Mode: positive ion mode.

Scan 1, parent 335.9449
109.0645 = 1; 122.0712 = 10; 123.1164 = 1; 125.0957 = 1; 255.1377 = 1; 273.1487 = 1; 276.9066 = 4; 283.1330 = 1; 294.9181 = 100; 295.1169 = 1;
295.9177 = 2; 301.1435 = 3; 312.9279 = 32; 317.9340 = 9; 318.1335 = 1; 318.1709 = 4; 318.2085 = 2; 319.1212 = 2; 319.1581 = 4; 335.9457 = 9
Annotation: Likely inorganic or metal-containing ion. Estimated probability 0.80. Observed at 229 s.

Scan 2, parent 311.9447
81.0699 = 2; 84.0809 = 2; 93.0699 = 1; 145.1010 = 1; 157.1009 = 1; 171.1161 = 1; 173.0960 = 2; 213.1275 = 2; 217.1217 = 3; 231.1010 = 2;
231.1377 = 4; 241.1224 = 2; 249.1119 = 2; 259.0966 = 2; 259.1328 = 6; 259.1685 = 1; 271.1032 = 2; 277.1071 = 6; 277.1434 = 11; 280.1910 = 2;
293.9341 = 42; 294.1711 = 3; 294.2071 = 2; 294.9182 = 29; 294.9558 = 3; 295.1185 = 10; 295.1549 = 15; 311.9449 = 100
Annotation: Losses from the precursor: NH3 to 294.9182, H2O to 293.9341. No formula scored well. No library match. Observed at 237 s.

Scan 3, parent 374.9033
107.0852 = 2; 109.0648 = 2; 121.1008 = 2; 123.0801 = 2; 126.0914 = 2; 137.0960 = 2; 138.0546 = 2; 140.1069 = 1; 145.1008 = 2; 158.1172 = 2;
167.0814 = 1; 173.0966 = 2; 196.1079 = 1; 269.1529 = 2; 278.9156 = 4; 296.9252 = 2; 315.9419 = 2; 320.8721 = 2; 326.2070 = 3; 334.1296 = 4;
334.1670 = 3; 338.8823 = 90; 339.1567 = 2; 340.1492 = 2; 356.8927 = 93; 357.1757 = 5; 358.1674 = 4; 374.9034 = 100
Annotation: Likely inorganic or metal-containing ion. Estimated probability 0.80. Observed at 245 s.

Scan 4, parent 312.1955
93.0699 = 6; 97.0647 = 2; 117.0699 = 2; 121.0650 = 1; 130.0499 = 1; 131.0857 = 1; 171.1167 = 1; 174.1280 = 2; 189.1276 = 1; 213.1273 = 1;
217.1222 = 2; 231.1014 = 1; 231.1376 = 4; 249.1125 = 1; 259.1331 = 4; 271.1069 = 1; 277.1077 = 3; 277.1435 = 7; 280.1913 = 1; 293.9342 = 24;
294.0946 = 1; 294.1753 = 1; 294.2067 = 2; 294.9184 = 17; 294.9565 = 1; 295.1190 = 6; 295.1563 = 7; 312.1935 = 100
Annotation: By mass alone: 174.1280 C12H16N+, 171.1167 C13H15+, 131.0857 C10H11+, 117.0699 C9H9+, 97.0647 C6H9O+, 93.0699 C7H9+. No formula scored well. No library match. Observed at 235 s.

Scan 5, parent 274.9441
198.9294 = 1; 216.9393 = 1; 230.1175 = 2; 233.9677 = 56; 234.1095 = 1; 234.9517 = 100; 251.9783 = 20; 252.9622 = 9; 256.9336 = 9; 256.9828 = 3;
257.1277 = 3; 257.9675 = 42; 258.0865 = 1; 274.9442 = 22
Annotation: Likely inorganic or metal-containing ion. Estimated probability 0.80. Observed at 229 s.

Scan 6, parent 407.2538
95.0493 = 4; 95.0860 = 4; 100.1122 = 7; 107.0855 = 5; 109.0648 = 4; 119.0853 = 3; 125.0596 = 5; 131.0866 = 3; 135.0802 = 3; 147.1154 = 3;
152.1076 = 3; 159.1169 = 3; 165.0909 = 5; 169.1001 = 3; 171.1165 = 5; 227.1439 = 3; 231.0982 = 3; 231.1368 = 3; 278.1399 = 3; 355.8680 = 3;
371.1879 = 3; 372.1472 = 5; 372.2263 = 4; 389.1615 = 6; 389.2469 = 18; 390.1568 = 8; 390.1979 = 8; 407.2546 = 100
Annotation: Best ion formula, uncertain: C22H35N2O5+. Observed at 243 s.

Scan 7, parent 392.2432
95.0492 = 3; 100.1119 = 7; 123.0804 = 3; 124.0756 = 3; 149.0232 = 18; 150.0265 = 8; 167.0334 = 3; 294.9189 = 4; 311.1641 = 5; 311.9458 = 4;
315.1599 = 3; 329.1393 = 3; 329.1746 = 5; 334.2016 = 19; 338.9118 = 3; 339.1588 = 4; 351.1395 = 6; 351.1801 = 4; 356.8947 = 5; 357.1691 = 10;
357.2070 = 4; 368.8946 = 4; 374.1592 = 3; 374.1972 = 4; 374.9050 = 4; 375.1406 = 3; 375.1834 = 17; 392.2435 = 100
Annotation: Best ion formula, uncertain: C22H34NO5+. Estimated probability 0.81. Observed at 225 s.
Peaks:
  95.0492 = C6H7O+
  100.1119 = C6H14N+
  123.0804 = C8H11O+
  124.0756 = C7H10NO+
  149.0232 = C8H5O3+
  167.0334 = C8H7O4+
  311.1641 = C20H23O3+
  315.1599 = C19H23O4+
  329.1746 = C20H25O4+
  334.2016 = C19H28NO4+
  357.2070 = C22H29O4+
  392.2435 = C22H34NO5+ (precursor)

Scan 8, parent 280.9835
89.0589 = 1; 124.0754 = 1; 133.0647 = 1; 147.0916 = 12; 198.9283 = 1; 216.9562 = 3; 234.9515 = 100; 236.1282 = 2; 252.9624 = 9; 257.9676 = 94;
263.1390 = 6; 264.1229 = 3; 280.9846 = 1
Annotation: Likely inorganic or metal-containing ion. Estimated probability 0.80. Observed at 239 s.

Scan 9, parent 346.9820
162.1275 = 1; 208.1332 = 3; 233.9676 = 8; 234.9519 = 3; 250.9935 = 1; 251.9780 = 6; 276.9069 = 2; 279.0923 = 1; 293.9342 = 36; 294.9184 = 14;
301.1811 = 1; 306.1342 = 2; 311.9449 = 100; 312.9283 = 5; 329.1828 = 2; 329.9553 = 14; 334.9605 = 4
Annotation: Likely inorganic or metal-containing ion. Estimated probability 0.80. Observed at 229 s.

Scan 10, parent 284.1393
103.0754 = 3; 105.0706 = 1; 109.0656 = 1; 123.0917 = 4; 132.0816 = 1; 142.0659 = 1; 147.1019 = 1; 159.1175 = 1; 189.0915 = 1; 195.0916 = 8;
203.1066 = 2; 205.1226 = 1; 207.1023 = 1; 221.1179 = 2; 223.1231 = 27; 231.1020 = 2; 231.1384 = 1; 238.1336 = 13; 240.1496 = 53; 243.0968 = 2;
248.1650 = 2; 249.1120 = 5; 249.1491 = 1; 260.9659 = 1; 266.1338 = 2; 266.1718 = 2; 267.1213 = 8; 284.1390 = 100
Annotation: Best ion formula, uncertain: C16H18N3O2+. Estimated probability 0.63. Observed at 235 s.
Peaks:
  103.0754 = C5H11O2+
  123.0917 = C7H11N2+
  195.0916 = C13H11N2+
  223.1231 = C15H15N2+
  238.1336 = C15H16N3+
  240.1496 = C15H18N3+
  284.1390 = C16H18N3O2+ (precursor)

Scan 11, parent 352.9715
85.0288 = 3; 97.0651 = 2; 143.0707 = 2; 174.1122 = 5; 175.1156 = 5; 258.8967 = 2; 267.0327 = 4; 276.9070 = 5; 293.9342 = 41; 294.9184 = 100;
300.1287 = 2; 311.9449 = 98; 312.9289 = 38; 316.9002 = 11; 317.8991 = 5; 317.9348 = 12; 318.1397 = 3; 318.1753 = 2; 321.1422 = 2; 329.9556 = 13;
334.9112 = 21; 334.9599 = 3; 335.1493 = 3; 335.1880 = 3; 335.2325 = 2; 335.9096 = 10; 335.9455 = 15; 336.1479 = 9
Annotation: Likely inorganic or metal-containing ion. Estimated probability 0.80. Observed at 230 s.

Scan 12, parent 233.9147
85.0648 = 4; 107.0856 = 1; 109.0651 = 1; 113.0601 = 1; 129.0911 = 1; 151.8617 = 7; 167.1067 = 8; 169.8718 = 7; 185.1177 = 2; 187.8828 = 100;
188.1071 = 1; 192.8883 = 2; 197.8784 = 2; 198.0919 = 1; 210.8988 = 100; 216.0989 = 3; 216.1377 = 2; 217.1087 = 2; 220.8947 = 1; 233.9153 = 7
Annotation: Likely inorganic or metal-containing ion. Estimated probability 0.80. Observed at 230 s.

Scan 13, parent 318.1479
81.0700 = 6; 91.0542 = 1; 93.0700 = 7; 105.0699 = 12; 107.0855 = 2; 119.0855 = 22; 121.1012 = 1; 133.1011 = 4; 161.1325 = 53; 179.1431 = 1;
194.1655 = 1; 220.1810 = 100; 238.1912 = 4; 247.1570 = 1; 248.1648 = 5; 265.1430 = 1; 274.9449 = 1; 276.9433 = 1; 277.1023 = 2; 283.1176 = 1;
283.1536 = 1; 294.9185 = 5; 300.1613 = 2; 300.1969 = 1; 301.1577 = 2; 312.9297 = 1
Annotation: By mass alone: 161.1325 C12H17+, 119.0855 C9H11+, 105.0699 C8H9+, 93.0700 C7H9+, 81.0700 C6H9+. Formula candidates: C13H24N3O4S+ (72% of fragment height). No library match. Observed at 236 s.

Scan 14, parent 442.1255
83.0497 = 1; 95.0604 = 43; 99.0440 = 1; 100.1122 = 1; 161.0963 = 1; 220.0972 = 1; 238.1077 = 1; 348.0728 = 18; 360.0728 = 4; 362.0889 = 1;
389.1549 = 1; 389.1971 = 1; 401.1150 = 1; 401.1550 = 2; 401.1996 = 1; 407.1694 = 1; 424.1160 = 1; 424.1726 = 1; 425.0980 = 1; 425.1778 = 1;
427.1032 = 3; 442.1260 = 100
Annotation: Formula candidates: C22H24N3O3S2+ (72% of fragment height); C22H16N7O4+ (76% of fragment height). If right, neutral C22H23N3O3S2, [M+H]+. Assuming C22H24N3O3S2+: fragments: 360.0728 C18H18NO3S2+, 348.0728 C17H18NO3S2+, 95.0604 C5H7N2+. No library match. Observed at 236 s.

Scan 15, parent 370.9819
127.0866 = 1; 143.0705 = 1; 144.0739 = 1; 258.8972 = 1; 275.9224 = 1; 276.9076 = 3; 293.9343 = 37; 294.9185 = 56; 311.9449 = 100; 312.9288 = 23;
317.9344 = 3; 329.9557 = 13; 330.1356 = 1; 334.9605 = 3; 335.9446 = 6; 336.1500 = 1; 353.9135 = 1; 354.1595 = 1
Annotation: Likely inorganic or metal-containing ion. Estimated probability 0.80. Observed at 234 s.

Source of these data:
Source given for the study: environmental samples
MS platform: Q Exactive
Preparation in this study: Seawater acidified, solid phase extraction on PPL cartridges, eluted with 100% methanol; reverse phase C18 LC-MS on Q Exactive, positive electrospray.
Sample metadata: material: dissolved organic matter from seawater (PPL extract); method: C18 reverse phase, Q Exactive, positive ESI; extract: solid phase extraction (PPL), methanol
Project: Lab ETNP 2017 and 2018
Keywords: DOM, marine metabolomes
MassIVE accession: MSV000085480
